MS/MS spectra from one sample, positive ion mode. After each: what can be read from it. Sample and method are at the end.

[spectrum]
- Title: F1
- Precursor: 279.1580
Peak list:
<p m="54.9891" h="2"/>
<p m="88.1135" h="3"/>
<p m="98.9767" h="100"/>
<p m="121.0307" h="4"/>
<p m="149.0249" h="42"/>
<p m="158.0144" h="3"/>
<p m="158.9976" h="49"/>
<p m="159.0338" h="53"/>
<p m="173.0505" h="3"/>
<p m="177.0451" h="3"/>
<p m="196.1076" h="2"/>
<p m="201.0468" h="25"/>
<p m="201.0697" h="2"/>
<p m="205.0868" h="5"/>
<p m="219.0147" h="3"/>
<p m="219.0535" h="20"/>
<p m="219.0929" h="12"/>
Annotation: Probably not a sample metabolite as such: calcium adduct ion, CaC10H27N2O4+. Eluted at 9.7 min.

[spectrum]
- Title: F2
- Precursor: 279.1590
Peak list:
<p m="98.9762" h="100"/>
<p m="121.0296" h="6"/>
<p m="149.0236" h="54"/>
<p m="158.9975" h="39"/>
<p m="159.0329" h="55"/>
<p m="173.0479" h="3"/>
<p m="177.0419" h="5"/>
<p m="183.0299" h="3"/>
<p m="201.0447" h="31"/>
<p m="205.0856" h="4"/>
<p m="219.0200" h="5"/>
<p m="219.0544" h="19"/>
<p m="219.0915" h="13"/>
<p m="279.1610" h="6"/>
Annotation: Probably not a sample metabolite as such: calcium adduct ion, CaC10H27N2O4+. Eluted at 9.1 min.

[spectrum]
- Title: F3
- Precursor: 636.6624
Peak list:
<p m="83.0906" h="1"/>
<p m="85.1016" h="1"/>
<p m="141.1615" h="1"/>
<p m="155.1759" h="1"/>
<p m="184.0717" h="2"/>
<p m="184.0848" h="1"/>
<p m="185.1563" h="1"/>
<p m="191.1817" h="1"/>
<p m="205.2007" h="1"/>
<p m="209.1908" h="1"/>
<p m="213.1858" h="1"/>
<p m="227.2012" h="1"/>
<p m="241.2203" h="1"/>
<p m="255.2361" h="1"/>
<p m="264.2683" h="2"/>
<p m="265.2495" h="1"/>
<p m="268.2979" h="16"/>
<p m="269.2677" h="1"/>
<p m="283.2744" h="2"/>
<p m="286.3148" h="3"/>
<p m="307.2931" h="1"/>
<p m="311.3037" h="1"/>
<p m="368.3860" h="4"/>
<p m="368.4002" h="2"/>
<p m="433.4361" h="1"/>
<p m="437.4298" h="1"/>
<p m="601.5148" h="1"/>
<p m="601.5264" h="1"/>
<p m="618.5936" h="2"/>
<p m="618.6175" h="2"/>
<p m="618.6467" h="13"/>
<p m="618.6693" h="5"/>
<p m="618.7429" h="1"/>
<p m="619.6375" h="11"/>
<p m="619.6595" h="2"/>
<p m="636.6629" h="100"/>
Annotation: Ion C42H86NO2+, likely [M+H]+ of C42H85NO2; structure open. Eluted at 9.3 min.

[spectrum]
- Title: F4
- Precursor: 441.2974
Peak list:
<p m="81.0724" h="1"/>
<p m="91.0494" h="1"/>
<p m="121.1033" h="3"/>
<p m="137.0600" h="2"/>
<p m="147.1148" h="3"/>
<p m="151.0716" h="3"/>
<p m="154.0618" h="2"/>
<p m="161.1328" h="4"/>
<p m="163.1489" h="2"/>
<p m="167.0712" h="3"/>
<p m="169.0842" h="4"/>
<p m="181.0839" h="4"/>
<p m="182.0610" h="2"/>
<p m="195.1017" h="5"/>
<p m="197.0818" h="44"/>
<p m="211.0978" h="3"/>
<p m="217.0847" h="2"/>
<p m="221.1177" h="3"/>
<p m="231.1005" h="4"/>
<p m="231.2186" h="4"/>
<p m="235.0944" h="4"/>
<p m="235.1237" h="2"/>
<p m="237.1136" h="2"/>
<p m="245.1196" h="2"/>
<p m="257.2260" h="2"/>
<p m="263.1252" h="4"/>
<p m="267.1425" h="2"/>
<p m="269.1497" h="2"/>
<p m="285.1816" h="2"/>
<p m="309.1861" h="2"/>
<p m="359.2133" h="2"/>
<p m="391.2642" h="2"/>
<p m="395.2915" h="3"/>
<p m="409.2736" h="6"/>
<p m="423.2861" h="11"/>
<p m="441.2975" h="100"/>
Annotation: Tentative composition C28H41O4+. The call may need more than this one scan. Eluted at 9.4 min.
Peak formulas, by exact mass: 441.2975 = C28H41O4+ (precursor); 409.2736 = C27H37O3+ loss of CH4O; 391.2642 = C27H35O2+ loss of CH6O2; 257.2260 = C19H29+; 231.1005 = C14H15O3+; 221.1177 = C13H17O3+; 211.0978 = C11H15O4+; 197.0818 = C10H13O4+; 195.1017 = C11H15O3+; 167.0712 = C9H11O3+; 163.1489 = C12H19+; 161.1328 = C12H17+; 137.0600 = C8H9O2+

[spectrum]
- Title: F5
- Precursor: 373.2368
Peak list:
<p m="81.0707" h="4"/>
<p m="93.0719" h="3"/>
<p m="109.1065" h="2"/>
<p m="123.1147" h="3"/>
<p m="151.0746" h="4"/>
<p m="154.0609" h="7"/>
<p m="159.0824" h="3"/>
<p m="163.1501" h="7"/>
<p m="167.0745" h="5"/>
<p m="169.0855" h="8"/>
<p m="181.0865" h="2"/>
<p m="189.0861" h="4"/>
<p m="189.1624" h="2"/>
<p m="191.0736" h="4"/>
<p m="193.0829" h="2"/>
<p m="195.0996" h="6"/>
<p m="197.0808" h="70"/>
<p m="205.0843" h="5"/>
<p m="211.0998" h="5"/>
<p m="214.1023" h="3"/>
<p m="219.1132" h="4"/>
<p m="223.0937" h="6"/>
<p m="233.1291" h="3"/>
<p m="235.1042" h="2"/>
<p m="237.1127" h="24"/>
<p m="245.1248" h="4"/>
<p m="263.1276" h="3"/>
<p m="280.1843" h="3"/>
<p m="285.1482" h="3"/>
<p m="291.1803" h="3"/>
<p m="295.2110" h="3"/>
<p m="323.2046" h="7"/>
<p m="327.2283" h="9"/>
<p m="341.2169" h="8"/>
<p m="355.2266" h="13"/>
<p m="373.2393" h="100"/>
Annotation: Ion C23H33O4+, likely [M+H]+ of C23H32O4; structure open. Eluted at 9.5 min.
Structure candidates for C23H32O4 [M+H]+, most likely first: COC1=CC(=O)C(OC)=C(CC=C(C)CCC=C(C)CCC=C(C)C)C1=O (0.15); COC1=CC(=O)C(=O)C(CC=C(C)CCC=C(C)CCC=C(C)C)=C1OC (0.09); Metachromin T, COc1cc(OC)c2c(c1O)C=CC(C)(CCC1(C)CCC=C(C)C1C)O2 (0.04); none of these (0.72)
Peak formulas, by exact mass: 373.2393 = C23H33O4+ (precursor); 355.2266 = C23H31O3+ loss of H2O; 285.1482 = C18H21O3+ loss of C5H12O; 263.1276 = C15H19O4+; 237.1127 = C13H17O4+; 197.0808 = C10H13O4+; 169.0855 = C9H13O3+; 151.0746 = C9H11O2+; 81.0707 = C6H9+

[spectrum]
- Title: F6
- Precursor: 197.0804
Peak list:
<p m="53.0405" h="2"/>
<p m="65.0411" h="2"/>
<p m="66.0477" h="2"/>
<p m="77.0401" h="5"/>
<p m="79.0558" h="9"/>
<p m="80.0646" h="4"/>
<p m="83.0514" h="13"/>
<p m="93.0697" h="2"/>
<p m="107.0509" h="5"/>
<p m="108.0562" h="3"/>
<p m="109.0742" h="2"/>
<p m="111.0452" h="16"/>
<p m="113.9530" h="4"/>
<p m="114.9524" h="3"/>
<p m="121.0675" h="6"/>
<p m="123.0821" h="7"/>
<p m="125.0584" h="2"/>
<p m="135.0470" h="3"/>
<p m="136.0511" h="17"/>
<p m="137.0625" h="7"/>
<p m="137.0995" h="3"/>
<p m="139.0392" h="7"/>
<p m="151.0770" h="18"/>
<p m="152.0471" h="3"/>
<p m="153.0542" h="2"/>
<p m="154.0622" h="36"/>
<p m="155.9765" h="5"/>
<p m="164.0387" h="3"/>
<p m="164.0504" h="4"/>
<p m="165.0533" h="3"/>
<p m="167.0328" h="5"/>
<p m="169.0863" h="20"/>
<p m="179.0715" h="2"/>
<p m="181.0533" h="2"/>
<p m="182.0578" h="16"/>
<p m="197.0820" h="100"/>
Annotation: Ion formula C10H13O4+; adduct and structure open. This scan alone may not settle the call. Eluted at 9.5 min.

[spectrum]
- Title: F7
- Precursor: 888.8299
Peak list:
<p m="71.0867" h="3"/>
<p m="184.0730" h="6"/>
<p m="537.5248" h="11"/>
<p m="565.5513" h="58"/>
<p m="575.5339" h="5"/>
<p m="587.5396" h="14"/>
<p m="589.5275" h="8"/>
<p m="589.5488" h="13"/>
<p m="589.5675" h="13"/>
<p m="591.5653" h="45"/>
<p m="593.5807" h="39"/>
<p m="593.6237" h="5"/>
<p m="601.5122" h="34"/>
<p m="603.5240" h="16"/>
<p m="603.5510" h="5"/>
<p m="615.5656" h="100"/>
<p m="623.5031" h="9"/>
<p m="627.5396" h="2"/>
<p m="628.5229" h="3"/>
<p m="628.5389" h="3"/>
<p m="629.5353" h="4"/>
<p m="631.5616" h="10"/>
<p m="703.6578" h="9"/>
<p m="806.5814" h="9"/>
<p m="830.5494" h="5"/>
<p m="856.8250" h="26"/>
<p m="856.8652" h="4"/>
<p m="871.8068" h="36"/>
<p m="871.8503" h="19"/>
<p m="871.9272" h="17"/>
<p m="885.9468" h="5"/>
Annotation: Ion formula C57H110NO5+; adduct and structure open. This scan alone may not settle the call. Eluted at 11.0 min.

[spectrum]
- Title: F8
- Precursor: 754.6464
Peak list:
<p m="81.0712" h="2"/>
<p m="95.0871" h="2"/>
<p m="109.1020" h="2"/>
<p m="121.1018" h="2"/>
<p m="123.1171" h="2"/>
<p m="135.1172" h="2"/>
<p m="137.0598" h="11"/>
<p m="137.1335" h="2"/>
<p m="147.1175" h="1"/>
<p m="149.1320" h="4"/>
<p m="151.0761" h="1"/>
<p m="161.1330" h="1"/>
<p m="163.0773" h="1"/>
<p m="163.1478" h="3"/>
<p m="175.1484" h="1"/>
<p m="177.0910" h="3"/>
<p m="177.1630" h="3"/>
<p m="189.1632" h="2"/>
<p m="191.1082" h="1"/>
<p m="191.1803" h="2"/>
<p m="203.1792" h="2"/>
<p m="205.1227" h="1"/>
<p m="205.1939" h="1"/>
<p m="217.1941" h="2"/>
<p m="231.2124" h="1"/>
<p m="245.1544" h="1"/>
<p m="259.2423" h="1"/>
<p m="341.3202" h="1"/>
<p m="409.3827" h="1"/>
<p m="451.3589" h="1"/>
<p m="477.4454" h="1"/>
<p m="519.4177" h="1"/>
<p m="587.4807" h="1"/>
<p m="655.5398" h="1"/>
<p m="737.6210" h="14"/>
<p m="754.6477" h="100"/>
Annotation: Ion C52H84NO2+, likely [M+NH4]+ of C52H80O2; structure open. Likely class: Prenol lipids. Eluted at 9.1 min.
Structure candidates for C52H80O2 [M+NH4]+, most likely first: 2-methoxy-6-(all-trans-nonaprenyl)phenol, COc1cccc(CC=C(C)CCC=C(C)CCC=C(C)CCC=C(C)CCC=C(C)CCC=C(C)CCC=C(C)CCC=C(C)CCC=C(C)C)c1O (0.29); 2-methyl-6-all-trans-nonaprenyl-1,4-benzoquinone, CC(C)=CCCC(C)=CCCC(C)=CCCC(C)=CCCC(C)=CCCC(C)=CCCC(C)=CCCC(C)=CCCC(C)=CCc1cc(O)cc(C)c1O (0.15); none of these (0.56)
Peak formulas, by exact mass: 754.6477 = C52H84NO2+ (precursor); 737.6210 = C52H81O2+ loss of NH3; 587.4807 = C41H63O2+; 519.4177 = C36H55O2+; 477.4454 = C35H57+; 451.3589 = C31H47O2+; 409.3827 = C30H49+; 341.3202 = C25H41+; 259.2423 = C19H31+; 245.1544 = C16H21O2+; 231.2124 = C17H27+; 217.1941 = C16H25+; 205.1227 = C13H17O2+; 203.1792 = C15H23+; 191.1803 = C14H23+; 189.1632 = C14H21+; 177.1630 = C13H21+; 177.0910 = C11H13O2+; 175.1484 = C13H19+; 163.1478 = C12H19+; 161.1330 = C12H17+; 151.0761 = C9H11O2+; 149.1320 = C11H17+; 147.1175 = C11H15+; 137.1335 = C10H17+; 137.0598 = C8H9O2+; 135.1172 = C10H15+; 123.1171 = C9H15+; 121.1018 = C9H13+; 109.1020 = C8H13+

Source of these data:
Organism or sample type: Mus musculus
Study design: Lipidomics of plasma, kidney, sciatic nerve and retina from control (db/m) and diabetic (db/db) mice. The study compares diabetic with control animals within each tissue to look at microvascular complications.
Run details: genotype: db/m; enos background: +/+; material: kidney; health: control
Study: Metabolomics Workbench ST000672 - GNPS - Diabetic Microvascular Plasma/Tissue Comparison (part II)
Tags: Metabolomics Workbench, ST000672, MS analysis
